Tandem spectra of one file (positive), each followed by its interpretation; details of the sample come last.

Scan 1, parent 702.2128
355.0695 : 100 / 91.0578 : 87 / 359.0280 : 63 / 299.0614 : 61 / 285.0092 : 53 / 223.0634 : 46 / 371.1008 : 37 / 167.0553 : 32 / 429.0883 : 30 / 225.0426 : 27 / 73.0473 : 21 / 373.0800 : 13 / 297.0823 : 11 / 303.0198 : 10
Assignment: Reads as siloxane background ion. RT 11.8 min.

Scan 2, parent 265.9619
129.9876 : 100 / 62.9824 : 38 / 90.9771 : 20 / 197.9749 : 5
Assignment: Reads as inorganic or metal-containing ion. RT 11.6 min.

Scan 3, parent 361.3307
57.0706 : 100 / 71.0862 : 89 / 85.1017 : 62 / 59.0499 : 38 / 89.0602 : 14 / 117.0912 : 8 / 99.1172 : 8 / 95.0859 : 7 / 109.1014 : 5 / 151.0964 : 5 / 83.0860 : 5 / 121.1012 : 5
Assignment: [M+H]+ of C21H44O4; a weak lead is 1-[1-(1-dodecoxypropan-2-yloxy)propan-2-yloxy]propan-2-ol, CCCCCCCCCCCCOCC(C)OCC(C)OCC(C)O or something close to it. Likely class: Organooxygen compounds. RT 11.4 min.
Peaks: m/z 57.0706 C4H9+; m/z 59.0499 C3H7O+; m/z 71.0862 C5H11+; m/z 83.0860 C6H11+; m/z 85.1017 C6H13+; m/z 95.0859 C7H11+; m/z 99.1172 C7H15+; m/z 109.1014 C8H13+; m/z 117.0912 C6H13O2+; m/z 121.1012 C9H13+; m/z 151.0964 C6H15O4+
Structure candidates for C21H44O4 [M+H]+, most likely first: 0.52 1-[1-(1-dodecoxypropan-2-yloxy)propan-2-yloxy]propan-2-ol, CCCCCCCCCCCCOCC(C)OCC(C)OCC(C)O; 0.08 2-[2-(2-dodecoxypropoxy)propoxy]propan-1-ol, CCCCCCCCCCCCOC(C)COC(C)COC(C)CO; 0.40 other

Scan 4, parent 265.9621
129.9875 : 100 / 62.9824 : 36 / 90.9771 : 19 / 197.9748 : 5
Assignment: Reads as inorganic or metal-containing ion. RT 12.0 min.

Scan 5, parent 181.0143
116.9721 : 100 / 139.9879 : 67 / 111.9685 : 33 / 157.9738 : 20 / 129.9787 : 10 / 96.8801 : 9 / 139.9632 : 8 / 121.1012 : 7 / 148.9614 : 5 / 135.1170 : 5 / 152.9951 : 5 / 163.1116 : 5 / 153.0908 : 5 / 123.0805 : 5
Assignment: Reads as inorganic or metal-containing ion. RT 12.0 min.

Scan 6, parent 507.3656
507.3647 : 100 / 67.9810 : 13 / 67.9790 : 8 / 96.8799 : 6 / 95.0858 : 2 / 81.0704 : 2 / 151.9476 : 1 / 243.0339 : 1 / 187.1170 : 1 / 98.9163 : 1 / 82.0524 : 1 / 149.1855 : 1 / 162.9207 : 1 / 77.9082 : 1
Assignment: Tentative composition C28H52NaO6+. This ion alone may not settle the call. RT 11.8 min.

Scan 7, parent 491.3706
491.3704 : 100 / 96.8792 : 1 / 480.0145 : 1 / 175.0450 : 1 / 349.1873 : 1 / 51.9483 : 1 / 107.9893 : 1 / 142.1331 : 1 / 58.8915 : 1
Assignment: Tentative composition C28H52NaO5+. This ion alone may not settle the call. RT 11.8 min.

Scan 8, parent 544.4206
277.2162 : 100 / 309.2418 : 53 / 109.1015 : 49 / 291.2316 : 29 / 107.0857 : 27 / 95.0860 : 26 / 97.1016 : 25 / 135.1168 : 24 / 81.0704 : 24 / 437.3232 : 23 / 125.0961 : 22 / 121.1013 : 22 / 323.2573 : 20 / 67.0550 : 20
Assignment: Tentative composition C30H58NO7+. RT 11.2 min.
Peaks: m/z 67.0550 C5H7+; m/z 81.0704 C6H9+; m/z 95.0860 C7H11+; m/z 97.1016 C7H13+; m/z 107.0857 C8H11+; m/z 109.1015 C8H13+; m/z 121.1013 C9H13+; m/z 125.0961 C8H13O+; m/z 135.1168 C10H15+; m/z 277.2162 C18H29O2+; m/z 291.2316 C19H31O2+

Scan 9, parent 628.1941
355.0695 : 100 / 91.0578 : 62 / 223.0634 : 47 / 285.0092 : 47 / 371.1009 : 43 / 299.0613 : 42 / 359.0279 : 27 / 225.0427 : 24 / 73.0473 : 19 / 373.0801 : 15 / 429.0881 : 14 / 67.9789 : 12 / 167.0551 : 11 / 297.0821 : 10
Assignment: Reads as siloxane background ion. RT 11.4 min.

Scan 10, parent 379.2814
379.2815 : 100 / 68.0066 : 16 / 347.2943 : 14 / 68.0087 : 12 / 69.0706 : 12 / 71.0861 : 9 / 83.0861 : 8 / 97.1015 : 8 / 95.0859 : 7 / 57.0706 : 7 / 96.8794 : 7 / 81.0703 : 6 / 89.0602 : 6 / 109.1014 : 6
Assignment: Ion C21H40NaO4+, likely [M+Na]+ of C21H40O4; structure open. RT 11.4 min.
Peaks: m/z 57.0706 C4H9+; m/z 69.0706 C5H9+; m/z 71.0861 C5H11+; m/z 81.0703 C6H9+; m/z 83.0861 C6H11+; m/z 95.0859 C7H11+; m/z 97.1015 C7H13+; m/z 109.1014 C8H13+; m/z 379.2815 precursor

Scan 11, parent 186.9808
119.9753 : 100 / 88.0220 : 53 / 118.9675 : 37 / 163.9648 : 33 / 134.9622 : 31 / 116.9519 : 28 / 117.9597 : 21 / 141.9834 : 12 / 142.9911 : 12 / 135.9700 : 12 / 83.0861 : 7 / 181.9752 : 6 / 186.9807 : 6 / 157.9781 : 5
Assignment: Reads as inorganic or metal-containing ion. RT 12.1 min.

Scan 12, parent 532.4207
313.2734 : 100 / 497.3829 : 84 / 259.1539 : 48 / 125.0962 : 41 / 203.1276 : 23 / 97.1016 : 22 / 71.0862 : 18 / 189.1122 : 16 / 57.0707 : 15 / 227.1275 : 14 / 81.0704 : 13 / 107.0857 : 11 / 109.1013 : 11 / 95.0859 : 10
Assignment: Composition C29H58NO7+; not identified further. Likely class: Glycerolipids. RT 11.8 min.
Peaks: m/z 57.0707 C4H9+; m/z 71.0862 C5H11+; m/z 81.0704 C6H9+; m/z 95.0859 C7H11+; m/z 97.1016 C7H13+; m/z 107.0857 C8H11+; m/z 109.1013 C8H13+; m/z 125.0962 C8H13O+; m/z 189.1122 C9H17O4+; m/z 203.1276 C10H19O4+; m/z 227.1275 C12H19O4+; m/z 259.1539 C13H23O5+

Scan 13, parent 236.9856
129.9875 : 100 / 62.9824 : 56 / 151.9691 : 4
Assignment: Reads as inorganic or metal-containing ion. RT 11.8 min.

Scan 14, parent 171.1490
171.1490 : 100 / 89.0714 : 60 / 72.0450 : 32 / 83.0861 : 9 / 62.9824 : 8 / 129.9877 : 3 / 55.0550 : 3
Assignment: [M+H]+ of C9H18N2O; best candidate, uncertain: 3-Cyclohexyl-1,1-dimethylurea, CN(C)C(=O)NC1CCCCC1. RT 11.9 min.
Peaks: m/z 55.0550 C4H7+ loss of C5H12N2O; m/z 72.0450 C3H6NO+ loss of C6H13N; m/z 83.0861 C6H11+ loss of C3H8N2O; m/z 89.0714 C3H9N2O+ loss of C6H10; m/z 171.1490 precursor
Structure candidates for C9H18N2O [M+H]+, most likely first: 0.62 3-Cyclohexyl-1,1-dimethylurea, CN(C)C(=O)NC1CCCCC1; 0.38 other

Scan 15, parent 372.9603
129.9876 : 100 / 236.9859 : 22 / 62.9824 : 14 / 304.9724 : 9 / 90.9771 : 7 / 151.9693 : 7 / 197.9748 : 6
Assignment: Reads as inorganic or metal-containing ion. RT 12.1 min.

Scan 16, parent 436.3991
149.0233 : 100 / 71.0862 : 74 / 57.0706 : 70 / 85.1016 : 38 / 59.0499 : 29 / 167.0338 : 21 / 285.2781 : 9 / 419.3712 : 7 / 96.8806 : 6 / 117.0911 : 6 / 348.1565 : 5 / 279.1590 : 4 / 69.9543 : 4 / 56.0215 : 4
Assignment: Composition C24H54NO5+; not identified further. Likely class: Organooxygen compounds. RT 11.7 min.
Peaks: m/z 57.0706 C4H9+; m/z 59.0499 C3H7O+; m/z 71.0862 C5H11+; m/z 85.1016 C6H13+; m/z 117.0911 C6H13O2+

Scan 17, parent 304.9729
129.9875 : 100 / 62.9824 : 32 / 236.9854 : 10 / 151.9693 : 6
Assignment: Reads as inorganic or metal-containing ion. RT 11.7 min.

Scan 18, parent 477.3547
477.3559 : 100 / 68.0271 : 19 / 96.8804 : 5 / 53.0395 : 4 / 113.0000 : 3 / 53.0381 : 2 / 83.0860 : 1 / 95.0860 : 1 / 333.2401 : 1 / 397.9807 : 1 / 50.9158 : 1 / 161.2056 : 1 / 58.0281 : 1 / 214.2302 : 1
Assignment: Composition C27H50NaO5+; not identified further. This ion alone may not settle the call. RT 11.7 min.

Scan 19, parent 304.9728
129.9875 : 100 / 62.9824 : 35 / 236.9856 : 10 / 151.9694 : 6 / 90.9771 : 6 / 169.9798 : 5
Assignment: Reads as inorganic or metal-containing ion. RT 12.3 min.

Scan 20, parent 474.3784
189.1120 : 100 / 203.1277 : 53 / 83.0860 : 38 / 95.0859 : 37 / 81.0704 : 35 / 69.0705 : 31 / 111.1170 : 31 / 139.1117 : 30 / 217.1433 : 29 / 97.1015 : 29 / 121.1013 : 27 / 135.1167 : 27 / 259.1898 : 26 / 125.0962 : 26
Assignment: Ion C26H52NO6+, likely [M+NH4]+ of C26H48O6; structure open. RT 11.3 min.
Peaks: m/z 69.0705 C5H9+; m/z 81.0704 C6H9+; m/z 83.0860 C6H11+; m/z 95.0859 C7H11+; m/z 97.1015 C7H13+; m/z 111.1170 C8H15+; m/z 121.1013 C9H13+; m/z 125.0962 C8H13O+; m/z 135.1167 C10H15+; m/z 139.1117 C9H15O+; m/z 189.1120 C9H17O4+; m/z 203.1277 C10H19O4+; m/z 217.1433 C11H21O4+

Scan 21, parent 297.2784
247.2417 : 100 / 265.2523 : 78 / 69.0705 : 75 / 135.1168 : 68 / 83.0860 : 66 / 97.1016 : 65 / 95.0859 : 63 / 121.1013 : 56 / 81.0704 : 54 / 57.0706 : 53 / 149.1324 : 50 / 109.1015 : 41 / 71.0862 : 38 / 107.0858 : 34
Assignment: Tentatively the lipid FA 18:1 methyl ester (C19H36O2, [M+H]+). RT 11.3 min.
Peaks: m/z 57.0706 C4H9+; m/z 69.0705 C5H9+; m/z 71.0862 C5H11+; m/z 81.0704 C6H9+; m/z 83.0860 C6H11+; m/z 95.0859 C7H11+; m/z 97.1016 C7H13+; m/z 107.0858 C8H11+ loss of C11H26O2; m/z 109.1015 C8H13+ loss of C11H24O2; m/z 121.1013 C9H13+ loss of C10H24O2; m/z 135.1168 C10H15+ loss of C9H22O2; m/z 149.1324 C11H17+ loss of C8H20O2; m/z 247.2417 C18H31+ loss of CH6O2; m/z 265.2523 C18H33O+ loss of CH4O

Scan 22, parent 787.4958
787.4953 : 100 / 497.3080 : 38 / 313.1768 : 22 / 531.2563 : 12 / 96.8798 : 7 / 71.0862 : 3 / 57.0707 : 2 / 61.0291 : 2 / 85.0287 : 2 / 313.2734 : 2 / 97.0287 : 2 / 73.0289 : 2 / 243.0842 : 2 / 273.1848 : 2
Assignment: Ion C43H72NaO11+, likely [M+Na]+ of C43H72O11; structure open. RT 11.9 min.

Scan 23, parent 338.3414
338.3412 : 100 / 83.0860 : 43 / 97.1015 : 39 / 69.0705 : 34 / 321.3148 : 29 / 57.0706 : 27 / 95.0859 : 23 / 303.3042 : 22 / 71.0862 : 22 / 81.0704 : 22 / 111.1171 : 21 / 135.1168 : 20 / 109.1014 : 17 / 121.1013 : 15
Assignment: Tentatively the lipid FA 22:1 amide (C22H43NO, [M+H]+). RT 12.0 min.
Peaks: m/z 57.0706 C4H9+; m/z 69.0705 C5H9+; m/z 71.0862 C5H11+; m/z 81.0704 C6H9+; m/z 83.0860 C6H11+; m/z 95.0859 C7H11+; m/z 97.1015 C7H13+; m/z 109.1014 C8H13+; m/z 111.1171 C8H15+; m/z 121.1013 C9H13+; m/z 135.1168 C10H15+; m/z 338.3412 precursor

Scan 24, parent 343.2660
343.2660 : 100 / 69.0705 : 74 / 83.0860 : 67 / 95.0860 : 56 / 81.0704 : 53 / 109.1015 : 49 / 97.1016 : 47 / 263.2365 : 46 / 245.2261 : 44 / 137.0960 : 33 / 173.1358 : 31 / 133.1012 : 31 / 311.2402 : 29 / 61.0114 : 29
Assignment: Tentative composition C20H39O2S+. RT 11.6 min.
Peaks: m/z 61.0114 C2H5S+; m/z 69.0705 C5H9+; m/z 81.0704 C6H9+; m/z 83.0860 C6H11+; m/z 95.0860 C7H11+; m/z 97.1016 C7H13+; m/z 109.1015 C8H13+; m/z 133.1012 C10H13+; m/z 137.0960 C9H13O+; m/z 173.1358 C10H21S+ loss of C10H18O2; m/z 245.2261 C18H29+ loss of C2H10O2S; m/z 263.2365 C18H31O+ loss of C2H8OS; m/z 311.2402 C19H35OS+ loss of CH4O; m/z 343.2660 precursor

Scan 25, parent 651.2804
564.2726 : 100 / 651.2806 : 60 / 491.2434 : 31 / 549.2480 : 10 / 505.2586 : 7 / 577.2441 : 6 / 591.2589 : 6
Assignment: Ranked ion formulas (unconfirmed): C36H43O11+ (91% of fragment height); C37H39N4O7+ (89% of fragment height). RT 11.3 min.

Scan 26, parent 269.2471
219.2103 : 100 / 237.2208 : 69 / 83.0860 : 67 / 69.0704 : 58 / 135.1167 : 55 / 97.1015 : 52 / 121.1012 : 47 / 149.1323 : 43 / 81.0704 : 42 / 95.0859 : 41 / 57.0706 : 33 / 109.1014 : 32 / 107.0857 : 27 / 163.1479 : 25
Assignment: Composition C17H33O2+; not identified further. Likely class: Fatty Acyls. RT 11.4 min.
Peaks: m/z 57.0706 C4H9+; m/z 69.0704 C5H9+; m/z 81.0704 C6H9+ loss of C11H24O2; m/z 83.0860 C6H11+ loss of C11H22O2; m/z 95.0859 C7H11+ loss of C10H22O2; m/z 97.1015 C7H13+ loss of C10H20O2; m/z 107.0857 C8H11+ loss of C9H22O2; m/z 109.1014 C8H13+ loss of C9H20O2; m/z 121.1012 C9H13+ loss of C8H20O2; m/z 135.1167 C10H15+ loss of C7H18O2; m/z 219.2103 C16H27+ loss of CH6O2; m/z 237.2208 C16H29O+ loss of CH4O

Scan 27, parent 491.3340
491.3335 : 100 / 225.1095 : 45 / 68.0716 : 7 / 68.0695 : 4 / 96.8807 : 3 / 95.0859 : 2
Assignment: Tentative composition C27H48NaO6+. RT 11.3 min.
Peaks: m/z 95.0859 C7H11+; m/z 225.1095 C10H18NaO4+; m/z 491.3335 precursor

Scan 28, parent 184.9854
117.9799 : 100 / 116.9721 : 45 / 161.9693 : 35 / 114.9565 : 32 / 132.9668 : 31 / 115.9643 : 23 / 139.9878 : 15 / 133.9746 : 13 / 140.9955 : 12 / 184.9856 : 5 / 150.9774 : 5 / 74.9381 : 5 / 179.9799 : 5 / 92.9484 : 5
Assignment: Reads as inorganic or metal-containing ion. RT 12.2 min.

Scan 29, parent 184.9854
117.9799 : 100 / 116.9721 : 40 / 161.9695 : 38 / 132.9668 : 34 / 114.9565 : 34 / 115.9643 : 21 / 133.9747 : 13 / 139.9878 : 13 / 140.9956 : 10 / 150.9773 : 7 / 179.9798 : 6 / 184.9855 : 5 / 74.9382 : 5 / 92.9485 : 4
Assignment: Reads as inorganic or metal-containing ion. RT 11.4 min.

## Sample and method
Source given for the study: environmental samples
Material: algae extract 15% in marine DOM
Method: laboratory 9
Extract: PPL solid-phase extraction
Data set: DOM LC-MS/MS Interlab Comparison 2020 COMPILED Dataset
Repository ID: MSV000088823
